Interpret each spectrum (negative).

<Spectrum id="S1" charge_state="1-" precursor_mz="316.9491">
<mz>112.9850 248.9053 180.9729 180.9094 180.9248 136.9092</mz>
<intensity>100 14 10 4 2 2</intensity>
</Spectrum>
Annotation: Reads as inorganic or metal-containing ion. Eluted at 3.7 min. CE 25.

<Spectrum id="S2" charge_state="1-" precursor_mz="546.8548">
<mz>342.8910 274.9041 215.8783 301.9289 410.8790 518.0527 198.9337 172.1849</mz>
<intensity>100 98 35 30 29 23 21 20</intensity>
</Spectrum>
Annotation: Reads as inorganic or metal-containing ion. Eluted at 3.7 min. CE 25.

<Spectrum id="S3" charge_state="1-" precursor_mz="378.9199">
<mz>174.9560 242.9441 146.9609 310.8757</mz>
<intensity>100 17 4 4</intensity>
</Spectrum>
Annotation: Reads as inorganic or metal-containing ion. Eluted at 3.7 min. CE 25.

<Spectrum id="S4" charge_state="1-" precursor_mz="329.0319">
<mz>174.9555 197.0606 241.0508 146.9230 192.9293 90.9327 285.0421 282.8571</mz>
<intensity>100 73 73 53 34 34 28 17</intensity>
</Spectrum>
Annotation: Likely formula C16H10O8 ([M-H]-, ion C16H9O8-). Some main peaks are unassigned, so the spectrum may be mixed. Eluted at 3.7 min. CE 25.

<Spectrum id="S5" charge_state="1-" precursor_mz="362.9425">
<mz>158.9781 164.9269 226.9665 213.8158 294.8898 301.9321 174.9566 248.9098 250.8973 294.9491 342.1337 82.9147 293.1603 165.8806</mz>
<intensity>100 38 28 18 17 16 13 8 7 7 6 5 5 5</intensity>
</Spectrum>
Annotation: Reads as inorganic or metal-containing ion. Eluted at 3.7 min. CE 25.

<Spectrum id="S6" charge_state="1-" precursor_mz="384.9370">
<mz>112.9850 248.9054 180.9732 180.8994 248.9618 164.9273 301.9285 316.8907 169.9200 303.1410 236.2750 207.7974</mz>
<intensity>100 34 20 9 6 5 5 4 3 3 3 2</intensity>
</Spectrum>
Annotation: Reads as inorganic or metal-containing ion. Eluted at 3.8 min. CE 25.

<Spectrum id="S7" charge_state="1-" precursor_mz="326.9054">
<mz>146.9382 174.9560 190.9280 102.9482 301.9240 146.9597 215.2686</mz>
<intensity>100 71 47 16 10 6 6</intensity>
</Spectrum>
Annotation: Reads as inorganic or metal-containing ion. Eluted at 3.8 min. CE 25.

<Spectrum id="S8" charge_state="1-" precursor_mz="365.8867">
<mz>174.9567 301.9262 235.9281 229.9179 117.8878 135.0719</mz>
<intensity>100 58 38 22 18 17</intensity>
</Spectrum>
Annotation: Reads as inorganic or metal-containing ion. Eluted at 3.8 min. CE 25.

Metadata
Organism or sample type: Homo sapiens
MS platform: ABI Sciex 6600 TripleTOF
Preparation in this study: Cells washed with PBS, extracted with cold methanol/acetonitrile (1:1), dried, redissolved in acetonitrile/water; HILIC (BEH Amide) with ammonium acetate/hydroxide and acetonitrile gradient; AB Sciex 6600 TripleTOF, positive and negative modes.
Material: Cultured cells
Strain: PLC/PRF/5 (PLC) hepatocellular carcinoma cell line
Genotype: wild type
Sample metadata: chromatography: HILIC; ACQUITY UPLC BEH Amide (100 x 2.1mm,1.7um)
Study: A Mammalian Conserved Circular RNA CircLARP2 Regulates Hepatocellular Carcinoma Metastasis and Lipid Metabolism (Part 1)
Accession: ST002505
